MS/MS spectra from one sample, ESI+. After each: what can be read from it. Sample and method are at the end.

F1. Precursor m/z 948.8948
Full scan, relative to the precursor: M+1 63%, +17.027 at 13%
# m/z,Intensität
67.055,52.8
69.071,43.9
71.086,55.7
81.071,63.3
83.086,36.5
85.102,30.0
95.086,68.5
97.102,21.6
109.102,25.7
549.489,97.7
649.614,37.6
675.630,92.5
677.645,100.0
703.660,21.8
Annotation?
Fragment formulas: 95.086 C7H11+, 81.071 C6H9+, 71.086 C5H11+, 67.055 C5H7+. The ion is C60H118NO6+. Elutes at 12.1 min. Energy setting: 40.

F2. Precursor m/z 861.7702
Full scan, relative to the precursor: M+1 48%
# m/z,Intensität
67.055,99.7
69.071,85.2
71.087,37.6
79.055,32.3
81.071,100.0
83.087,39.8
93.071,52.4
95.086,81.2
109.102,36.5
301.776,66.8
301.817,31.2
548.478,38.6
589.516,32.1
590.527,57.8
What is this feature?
Ion formula probably C54H102NO6+. What was isolated is the M+1 isotope of that ion. Elutes at 10.2 min. Energy setting: 40.

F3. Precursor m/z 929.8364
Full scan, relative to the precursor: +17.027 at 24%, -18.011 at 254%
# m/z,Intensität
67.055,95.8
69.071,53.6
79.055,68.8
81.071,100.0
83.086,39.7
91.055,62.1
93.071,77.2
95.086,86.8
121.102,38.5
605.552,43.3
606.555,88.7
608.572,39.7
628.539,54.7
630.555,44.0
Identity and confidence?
Ion formula probably C59H110NO6+. Elutes at 11.3 min. Energy setting: 40.

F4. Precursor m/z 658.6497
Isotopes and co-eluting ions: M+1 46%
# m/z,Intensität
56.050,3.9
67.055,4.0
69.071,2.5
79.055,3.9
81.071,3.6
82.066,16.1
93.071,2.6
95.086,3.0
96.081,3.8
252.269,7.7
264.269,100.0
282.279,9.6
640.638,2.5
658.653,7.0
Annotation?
The ion is C44H84NO2+. Elutes at 8.4 min. Energy setting: 40.

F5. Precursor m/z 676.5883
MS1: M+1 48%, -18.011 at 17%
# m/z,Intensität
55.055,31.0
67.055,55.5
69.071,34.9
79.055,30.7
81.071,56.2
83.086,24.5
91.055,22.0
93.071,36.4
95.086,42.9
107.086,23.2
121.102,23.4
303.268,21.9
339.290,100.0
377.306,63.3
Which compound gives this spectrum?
Peaks explained: 95.086 C7H11+, 81.071 C6H9+, 67.055 C5H7+. The ion is C42H78NO5+. Elutes at 7.1 min. Energy setting: 40.

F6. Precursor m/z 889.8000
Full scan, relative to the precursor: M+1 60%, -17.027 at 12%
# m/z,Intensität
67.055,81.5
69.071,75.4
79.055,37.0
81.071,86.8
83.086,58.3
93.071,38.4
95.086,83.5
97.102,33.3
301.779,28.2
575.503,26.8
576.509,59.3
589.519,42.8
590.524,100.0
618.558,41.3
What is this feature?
By mass alone: 97.102 C7H13+, 95.086 C7H11+, 93.071 C7H9+, 83.086 C6H11+, 81.071 C6H9+, 79.055 C6H7+, 69.071 C5H9+, 67.055 C5H7+. Elutes at 10.7 min. Energy setting: 40.

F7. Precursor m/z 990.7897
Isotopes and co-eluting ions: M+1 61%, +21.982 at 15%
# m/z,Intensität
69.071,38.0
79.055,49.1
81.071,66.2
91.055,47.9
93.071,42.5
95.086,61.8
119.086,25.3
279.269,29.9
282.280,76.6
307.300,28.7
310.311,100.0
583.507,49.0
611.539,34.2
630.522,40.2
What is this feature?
By mass alone: 119.086 C9H11+, 95.086 C7H11+, 93.071 C7H9+, 91.055 C7H7+, 81.071 C6H9+, 79.055 C6H7+. Often a marker: 91.055 (benzyl or tropylium); isomers are possible. Elutes at 8.9 min. Energy setting: 40.

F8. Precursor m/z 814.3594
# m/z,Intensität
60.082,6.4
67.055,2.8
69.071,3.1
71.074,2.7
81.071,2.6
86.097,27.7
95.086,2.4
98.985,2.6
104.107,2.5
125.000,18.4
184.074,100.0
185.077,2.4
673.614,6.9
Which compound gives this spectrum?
By mass alone: 86.097 C5H12N+, 60.082 C3H10N+. The spectrum may be mixed. Elutes at 7.5 min. Energy setting: 40.

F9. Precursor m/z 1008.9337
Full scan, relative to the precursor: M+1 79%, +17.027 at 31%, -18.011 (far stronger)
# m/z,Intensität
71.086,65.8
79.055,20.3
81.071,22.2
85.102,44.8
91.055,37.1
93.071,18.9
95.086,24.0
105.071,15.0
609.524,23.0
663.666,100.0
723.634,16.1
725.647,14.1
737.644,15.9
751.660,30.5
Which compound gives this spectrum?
By mass alone: 105.071 C8H9+, 95.086 C7H11+, 93.071 C7H9+, 91.055 C7H7+, 85.102 C6H13+, 81.071 C6H9+, 79.055 C6H7+, 71.086 C5H11+. Often a marker: 91.055 (benzyl or tropylium); isomers are possible. Elutes at 12.1 min. Energy setting: 40.

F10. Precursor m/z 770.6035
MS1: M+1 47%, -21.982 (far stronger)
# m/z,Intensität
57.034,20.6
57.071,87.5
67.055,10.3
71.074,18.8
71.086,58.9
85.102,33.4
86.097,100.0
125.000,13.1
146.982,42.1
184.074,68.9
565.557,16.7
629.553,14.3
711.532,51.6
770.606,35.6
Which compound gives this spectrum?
Fragments: 86.097 C5H12N+, 71.086 C5H11+, 57.071 C4H9+. Ion C42H86NNaO7P+, likely [M+Na]+ of C42H86NO7P; structure open. Elutes at 6.6 min. Energy setting: 40.

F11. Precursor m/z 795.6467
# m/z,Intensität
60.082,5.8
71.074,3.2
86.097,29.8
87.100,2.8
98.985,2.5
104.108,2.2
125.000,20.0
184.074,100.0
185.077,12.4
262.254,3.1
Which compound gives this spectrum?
By mass alone: 86.097 C5H12N+, 60.082 C3H10N+. Elutes at 6.8 min. Energy setting: 40.

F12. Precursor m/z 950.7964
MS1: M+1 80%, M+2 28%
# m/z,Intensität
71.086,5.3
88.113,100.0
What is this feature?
By mass alone: 88.113 C5H14N+, 71.086 C5H11+. Elutes at 9.6 min. Energy setting: 40.

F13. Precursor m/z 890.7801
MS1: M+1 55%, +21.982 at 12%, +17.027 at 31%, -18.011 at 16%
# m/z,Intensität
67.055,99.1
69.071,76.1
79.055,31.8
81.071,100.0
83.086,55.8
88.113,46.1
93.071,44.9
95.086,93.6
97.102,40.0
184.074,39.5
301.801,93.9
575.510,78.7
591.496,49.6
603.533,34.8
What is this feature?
By mass alone: 97.102 C7H13+, 95.086 C7H11+, 93.071 C7H9+, 88.113 C5H14N+, 83.086 C6H11+, 81.071 C6H9+, 69.071 C5H9+, 67.055 C5H7+. Elutes at 8.9 min. Energy setting: 40.

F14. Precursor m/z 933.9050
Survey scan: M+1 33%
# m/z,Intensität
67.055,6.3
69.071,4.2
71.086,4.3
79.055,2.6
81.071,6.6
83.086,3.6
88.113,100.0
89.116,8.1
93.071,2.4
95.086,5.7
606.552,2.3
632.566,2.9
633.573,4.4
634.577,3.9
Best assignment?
By mass alone: 95.086 C7H11+, 88.113 C5H14N+, 81.071 C6H9+, 67.055 C5H7+. Elutes at 11.4 min. Energy setting: 40.

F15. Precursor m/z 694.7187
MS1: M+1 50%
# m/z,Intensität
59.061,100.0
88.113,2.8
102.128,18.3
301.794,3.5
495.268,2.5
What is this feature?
Formula candidates: C44H92N3O2+ (58% of fragment height). If C44H92N3O2+: peaks explained: 102.128 C6H16N+, 59.061 C2H7N2+. Elutes at 9.0 min. Energy setting: 40.

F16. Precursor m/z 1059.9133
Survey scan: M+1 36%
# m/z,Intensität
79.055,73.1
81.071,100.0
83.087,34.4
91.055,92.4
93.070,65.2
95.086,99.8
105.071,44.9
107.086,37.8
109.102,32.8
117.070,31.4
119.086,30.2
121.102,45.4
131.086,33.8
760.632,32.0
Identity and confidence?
Ion formula probably C69H120NO6+. What was isolated is the M+1 isotope of that ion. Elutes at 11.4 min. Energy setting: 40.

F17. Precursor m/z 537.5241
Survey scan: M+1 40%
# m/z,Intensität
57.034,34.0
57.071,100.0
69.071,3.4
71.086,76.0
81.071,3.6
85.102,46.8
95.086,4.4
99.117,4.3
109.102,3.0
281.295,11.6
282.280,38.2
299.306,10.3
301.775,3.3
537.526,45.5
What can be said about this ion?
Fragments: 99.117 C7H15+, 95.086 C7H11+, 85.102 C6H13+, 71.086 C5H11+, 57.071 C4H9+, 57.034 C3H5O+. Ion formula probably C35H69O3+. Elutes at 10.9 min. Energy setting: 40.

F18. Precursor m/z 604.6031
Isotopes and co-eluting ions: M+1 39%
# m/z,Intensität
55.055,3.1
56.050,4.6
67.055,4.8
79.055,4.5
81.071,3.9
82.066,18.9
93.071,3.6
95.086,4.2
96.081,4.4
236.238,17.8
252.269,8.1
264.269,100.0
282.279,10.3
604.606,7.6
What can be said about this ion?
Main product ions: 96.081 C6H10N+, 95.086 C7H11+, 82.066 C5H8N+, 79.055 C6H7+, 67.055 C5H7+, 56.050 C3H6N+. The ion is C40H78NO2+. Elutes at 7.8 min. Energy setting: 40.

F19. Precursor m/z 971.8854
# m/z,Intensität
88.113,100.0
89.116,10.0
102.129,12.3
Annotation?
Ion formula probably C62H116NO6+. What was isolated is the M+1 isotope of that ion. Elutes at 10.6 min. Energy setting: 40.

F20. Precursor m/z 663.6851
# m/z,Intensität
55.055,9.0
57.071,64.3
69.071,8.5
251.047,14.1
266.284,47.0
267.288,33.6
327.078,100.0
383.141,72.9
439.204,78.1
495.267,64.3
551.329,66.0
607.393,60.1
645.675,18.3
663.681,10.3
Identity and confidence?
Ion formula probably C44H88NO2+. What was isolated is the M+1 isotope of that ion. The spectrum may be mixed. Elutes at 9.1 min. Energy setting: 40.

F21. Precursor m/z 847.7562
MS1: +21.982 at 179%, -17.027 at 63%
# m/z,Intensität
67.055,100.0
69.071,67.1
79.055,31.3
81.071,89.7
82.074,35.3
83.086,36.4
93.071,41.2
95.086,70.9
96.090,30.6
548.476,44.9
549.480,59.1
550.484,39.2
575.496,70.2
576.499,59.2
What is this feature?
Ion formula probably C53H100NO6+. What was isolated is the M+1 isotope of that ion. Elutes at 9.7 min. Energy setting: 40.

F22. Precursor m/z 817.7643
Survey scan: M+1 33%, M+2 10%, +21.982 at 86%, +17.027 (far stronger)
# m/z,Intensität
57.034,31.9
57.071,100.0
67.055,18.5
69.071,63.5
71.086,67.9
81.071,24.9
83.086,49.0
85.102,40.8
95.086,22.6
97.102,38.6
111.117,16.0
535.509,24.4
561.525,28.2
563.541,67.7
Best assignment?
Fragments: 71.086 C5H11+, 69.071 C5H9+, 57.071 C4H9+. Ion formula probably C53H101O5+. Elutes at 11.1 min. Energy setting: 40.

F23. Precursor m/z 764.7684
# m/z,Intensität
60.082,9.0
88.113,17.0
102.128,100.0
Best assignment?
By mass alone: 102.128 C6H16N+, 88.113 C5H14N+, 60.082 C3H10N+. The spectrum may be mixed. Elutes at 8.4 min. Energy setting: 40.

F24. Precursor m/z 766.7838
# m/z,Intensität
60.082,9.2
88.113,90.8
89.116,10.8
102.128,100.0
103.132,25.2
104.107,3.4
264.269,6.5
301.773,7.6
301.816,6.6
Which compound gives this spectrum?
By mass alone: 102.128 C6H16N+, 88.113 C5H14N+, 60.082 C3H10N+. The spectrum may be mixed. Elutes at 9.0 min. Energy setting: 40.

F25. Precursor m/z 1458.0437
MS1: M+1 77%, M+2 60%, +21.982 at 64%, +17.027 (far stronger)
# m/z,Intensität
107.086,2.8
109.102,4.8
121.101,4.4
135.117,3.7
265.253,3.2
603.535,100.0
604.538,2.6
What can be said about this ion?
Fragments: 121.101 C9H13+, 109.102 C8H13+. The ion is C81H151O17P2+. Some main peaks are unassigned, so the spectrum may be mixed. Elutes at 10.3 min. Energy setting: 40.

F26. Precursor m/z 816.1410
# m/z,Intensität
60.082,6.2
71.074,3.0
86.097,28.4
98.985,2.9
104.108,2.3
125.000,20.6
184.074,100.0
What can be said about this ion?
By mass alone: 86.097 C5H12N+, 60.082 C3H10N+. The spectrum may be mixed. Elutes at 7.6 min. Energy setting: 40.

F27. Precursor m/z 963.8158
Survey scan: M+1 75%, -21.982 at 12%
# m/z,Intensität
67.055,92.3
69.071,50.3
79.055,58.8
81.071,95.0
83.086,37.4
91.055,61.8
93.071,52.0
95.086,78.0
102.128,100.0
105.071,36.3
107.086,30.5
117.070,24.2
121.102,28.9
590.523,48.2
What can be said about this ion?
By mass alone: 102.128 C6H16N+, 95.086 C7H11+, 93.071 C7H9+, 91.055 C7H7+, 81.071 C6H9+, 79.055 C6H7+, 69.071 C5H9+, 67.055 C5H7+. Often a marker: 91.055 (benzyl or tropylium); isomers are possible. Elutes at 10.3 min. Energy setting: 40.

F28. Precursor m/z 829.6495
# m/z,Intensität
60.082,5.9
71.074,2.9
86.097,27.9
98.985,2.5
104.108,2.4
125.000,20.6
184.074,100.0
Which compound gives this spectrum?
Likely the lipid PE 42:2 (C47H90NO8P, [M+H]+). What was isolated is the M+1 isotope of that ion. The spectrum may be mixed. Elutes at 7.9 min. Energy setting: 40.

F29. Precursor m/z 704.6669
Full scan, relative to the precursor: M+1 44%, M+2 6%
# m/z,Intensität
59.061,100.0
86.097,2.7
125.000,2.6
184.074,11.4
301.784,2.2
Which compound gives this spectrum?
By mass alone: 59.061 C2H7N2+. Formula candidates: C44H86N3O3+ (64% of fragment height). Elutes at 7.2 min. Energy setting: 40.

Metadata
Species: Homo sapiens
Instrument: Thermo Q Exactive HF hybrid Orbitrap
Material: A549 cells
Strain: A549
Treatment: mock infection (DMEM only)
Time: 4 days
Dataset: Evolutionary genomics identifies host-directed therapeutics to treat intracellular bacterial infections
